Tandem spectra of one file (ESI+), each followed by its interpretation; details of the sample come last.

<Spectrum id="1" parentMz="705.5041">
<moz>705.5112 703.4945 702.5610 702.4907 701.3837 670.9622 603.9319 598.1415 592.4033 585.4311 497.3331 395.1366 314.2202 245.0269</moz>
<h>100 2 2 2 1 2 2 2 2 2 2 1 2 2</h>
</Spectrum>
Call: Ion formula probably C36H74NaO11+. Another ion of the same compound would help confirm this. It comes off at 7.9 min.

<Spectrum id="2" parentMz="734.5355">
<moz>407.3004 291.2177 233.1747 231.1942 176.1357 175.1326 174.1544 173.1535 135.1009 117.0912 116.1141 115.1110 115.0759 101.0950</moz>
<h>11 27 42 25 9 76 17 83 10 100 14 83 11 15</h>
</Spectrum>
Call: Small ions: 135.1009 C6H15O3+. Ranked ion formulas (unconfirmed): C39H77NO9P+ (87% of fragment height). It comes off at 9.6 min.

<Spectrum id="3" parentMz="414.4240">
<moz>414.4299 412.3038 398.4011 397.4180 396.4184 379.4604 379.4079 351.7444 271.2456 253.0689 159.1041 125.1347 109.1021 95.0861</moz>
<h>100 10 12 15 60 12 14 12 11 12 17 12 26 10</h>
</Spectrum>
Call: Small ions: 109.1021 C8H13+, 95.0861 C7H11+. It comes off at 8.0 min.

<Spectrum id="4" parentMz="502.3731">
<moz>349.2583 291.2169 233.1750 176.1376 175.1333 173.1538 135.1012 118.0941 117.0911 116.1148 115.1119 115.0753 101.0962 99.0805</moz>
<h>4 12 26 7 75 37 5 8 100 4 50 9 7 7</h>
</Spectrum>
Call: Ranked ion formulas (unconfirmed): C27H52NO7+ (82% of fragment height). It comes off at 8.2 min.

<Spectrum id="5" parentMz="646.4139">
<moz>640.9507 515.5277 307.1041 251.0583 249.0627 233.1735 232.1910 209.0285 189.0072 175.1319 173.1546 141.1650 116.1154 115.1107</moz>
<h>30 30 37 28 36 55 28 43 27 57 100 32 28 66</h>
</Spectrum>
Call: Small ions: 141.1650 C10H21+. Ranked ion formulas (unconfirmed): C33H60NO11+ (74% of fragment height). It comes off at 8.9 min.

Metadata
Organism or sample type: Homo sapiens
MS platform: maXis
Sample metadata: material: skin swab, armpit; method: reverse phase C18, positive ESI, Maxis Impact II; clinical group: healthy; time: Week 4
Data set: Lululemon clothes study
